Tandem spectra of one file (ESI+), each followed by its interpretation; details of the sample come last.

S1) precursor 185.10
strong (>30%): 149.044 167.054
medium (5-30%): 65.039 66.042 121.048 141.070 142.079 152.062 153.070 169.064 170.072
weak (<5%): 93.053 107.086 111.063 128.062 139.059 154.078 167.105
Low-mass fragments fit 65.039 C5H5+. Observed at 260 s.

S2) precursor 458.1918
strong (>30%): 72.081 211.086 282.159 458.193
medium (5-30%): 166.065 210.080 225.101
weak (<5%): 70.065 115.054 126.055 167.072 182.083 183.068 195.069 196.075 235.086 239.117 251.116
Low-mass fragments fit 72.081 C4H10N+. Observed at 270 s.

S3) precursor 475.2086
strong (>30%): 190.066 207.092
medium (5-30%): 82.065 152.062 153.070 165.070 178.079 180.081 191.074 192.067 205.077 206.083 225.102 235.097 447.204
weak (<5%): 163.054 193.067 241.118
Low-mass fragments fit 165.070 C13H9+, 153.070 C12H9+, 82.065 C5H8N+. Observed at 273 s.

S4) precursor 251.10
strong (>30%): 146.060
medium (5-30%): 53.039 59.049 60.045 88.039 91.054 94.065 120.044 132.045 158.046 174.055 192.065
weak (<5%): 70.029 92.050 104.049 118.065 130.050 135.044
Low-mass fragments fit 94.065 C6H8N+, 91.054 C7H7+, 88.039 C3H6NO2+, 60.045 C2H6NO+, 59.049 C3H7O+, 53.039 C4H5+. Observed at 275 s.

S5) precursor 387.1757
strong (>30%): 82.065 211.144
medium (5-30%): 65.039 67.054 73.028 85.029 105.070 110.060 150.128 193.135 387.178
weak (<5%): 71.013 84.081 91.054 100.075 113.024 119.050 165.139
Low-mass fragments fit 150.128 C10H16N+, 110.060 C6H8NO+, 105.070 C8H9+, 85.029 C4H5O2+, 82.065 C5H8N+, 73.028 C3H5O2+, 67.054 C5H7+, 65.039 C5H5+. Observed at 277 s.

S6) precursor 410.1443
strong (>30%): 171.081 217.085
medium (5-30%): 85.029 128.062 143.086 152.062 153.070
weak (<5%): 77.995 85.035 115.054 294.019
Low-mass fragments fit 153.070 C12H9+, 143.086 C11H11+, 85.029 C4H5O2+. Observed at 293 s.

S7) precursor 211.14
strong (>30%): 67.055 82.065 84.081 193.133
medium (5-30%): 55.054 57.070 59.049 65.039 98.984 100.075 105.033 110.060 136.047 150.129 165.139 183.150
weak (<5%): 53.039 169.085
Low-mass fragments fit 100.075 C5H10NO+, 59.049 C3H7O+, 57.070 C4H9+, 55.054 C4H7+. Observed at 305 s.

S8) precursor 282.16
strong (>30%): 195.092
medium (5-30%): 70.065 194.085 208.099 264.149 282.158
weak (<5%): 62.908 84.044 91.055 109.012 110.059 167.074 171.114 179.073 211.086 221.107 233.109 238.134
Low-mass fragments fit 70.065 C4H8N+. Observed at 323 s.

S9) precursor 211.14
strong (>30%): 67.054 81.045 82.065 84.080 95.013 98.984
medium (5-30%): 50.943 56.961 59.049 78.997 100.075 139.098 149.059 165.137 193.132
Low-mass fragments fit 100.075 C5H10NO+, 84.080 C5H10N+, 59.049 C3H7O+. Often a marker: 84.080 (lysine or pipecolate immonium); isomers are possible. Observed at 343 s.

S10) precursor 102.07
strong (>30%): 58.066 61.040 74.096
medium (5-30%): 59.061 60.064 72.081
No annotation. Observed at 362 s.

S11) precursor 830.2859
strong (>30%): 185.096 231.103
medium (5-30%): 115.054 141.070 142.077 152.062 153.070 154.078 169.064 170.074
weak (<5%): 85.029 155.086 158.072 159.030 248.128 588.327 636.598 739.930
Low-mass fragments fit 141.070 C11H9+, 115.054 C9H7+. Observed at 427 s.

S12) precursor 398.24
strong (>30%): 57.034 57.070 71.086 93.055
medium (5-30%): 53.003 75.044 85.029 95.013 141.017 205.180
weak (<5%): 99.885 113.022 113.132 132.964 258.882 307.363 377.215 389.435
Low-mass fragments fit 95.013 C5H3O2+, 93.055 C3H9O3+, 85.029 C4H5O2+, 75.044 C3H7O2+, 71.086 C5H11+, 57.070 C4H9+, 57.034 C3H5O+. Observed at 429 s.

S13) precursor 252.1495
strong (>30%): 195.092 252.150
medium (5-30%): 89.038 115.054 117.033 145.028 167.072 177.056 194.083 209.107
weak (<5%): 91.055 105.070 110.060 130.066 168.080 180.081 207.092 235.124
Low-mass fragments fit 115.054 C9H7+, 89.038 C7H5+. Observed at 433 s.

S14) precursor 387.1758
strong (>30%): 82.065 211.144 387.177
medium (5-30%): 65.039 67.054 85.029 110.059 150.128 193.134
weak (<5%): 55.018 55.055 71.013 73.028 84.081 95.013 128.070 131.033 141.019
Low-mass fragments fit 150.128 C10H16N+, 85.029 C4H5O2+, 82.065 C5H8N+, 67.054 C5H7+, 65.039 C5H5+. Observed at 441 s.

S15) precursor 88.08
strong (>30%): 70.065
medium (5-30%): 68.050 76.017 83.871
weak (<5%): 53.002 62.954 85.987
Not annotated. Observed at 465 s.

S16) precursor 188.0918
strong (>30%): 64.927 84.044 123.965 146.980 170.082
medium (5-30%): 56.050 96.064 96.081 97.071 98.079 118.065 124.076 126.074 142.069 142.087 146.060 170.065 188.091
Low-mass fragments fit 142.087 C7H12NO2+, 124.076 C7H10NO+, 96.081 C6H10N+, 84.044 C4H6NO+, 56.050 C3H6N+. Often a marker: 84.044 (glutamate or glutamine fragment); isomers are possible. Observed at 480 s.

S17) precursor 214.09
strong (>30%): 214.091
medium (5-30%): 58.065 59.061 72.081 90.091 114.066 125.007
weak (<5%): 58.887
Low-mass fragments fit 114.066 C4H8N3O+, 90.091 C4H12NO+, 72.081 C4H10N+, 59.061 C2H7N2+, 58.065 C3H8N+. Observed at 543 s.

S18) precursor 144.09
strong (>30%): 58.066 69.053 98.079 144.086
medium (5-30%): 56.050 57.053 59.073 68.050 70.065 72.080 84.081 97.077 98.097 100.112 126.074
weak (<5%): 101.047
Low-mass fragments fit 98.097 C6H12N+, 97.077 C5H9N2+, 84.081 C5H10N+, 72.080 C4H10N+, 70.065 C4H8N+, 68.050 C4H6N+. Observed at 657 s.

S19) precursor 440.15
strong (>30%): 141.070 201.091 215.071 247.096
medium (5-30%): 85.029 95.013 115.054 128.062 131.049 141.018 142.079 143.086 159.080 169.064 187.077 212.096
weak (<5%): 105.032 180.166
Low-mass fragments fit 143.086 C11H11+, 141.070 C11H9+, 115.054 C9H7+, 95.013 C5H3O2+, 85.029 C4H5O2+. Observed at 659 s.

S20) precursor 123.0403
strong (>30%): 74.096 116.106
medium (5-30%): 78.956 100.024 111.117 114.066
Not annotated. Observed at 931 s.

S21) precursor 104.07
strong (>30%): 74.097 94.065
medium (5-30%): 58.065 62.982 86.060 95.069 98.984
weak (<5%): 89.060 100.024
Low-mass fragments fit 86.060 C4H8NO+, 58.065 C3H8N+. Observed at 1171 s.

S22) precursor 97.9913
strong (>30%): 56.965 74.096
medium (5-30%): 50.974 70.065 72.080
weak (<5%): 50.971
No confident match or formula. Observed at 1226 s.

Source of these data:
Organism: Homo sapiens
Instrument: Q Exactive
This injection: method: pHILIC, Q Exactive, positive mode MS/MS; extract: chloroform/methanol/water (1:3:1); smoking: NonSmoker; clinical group: resistant hypertension patients; material: urine
Study: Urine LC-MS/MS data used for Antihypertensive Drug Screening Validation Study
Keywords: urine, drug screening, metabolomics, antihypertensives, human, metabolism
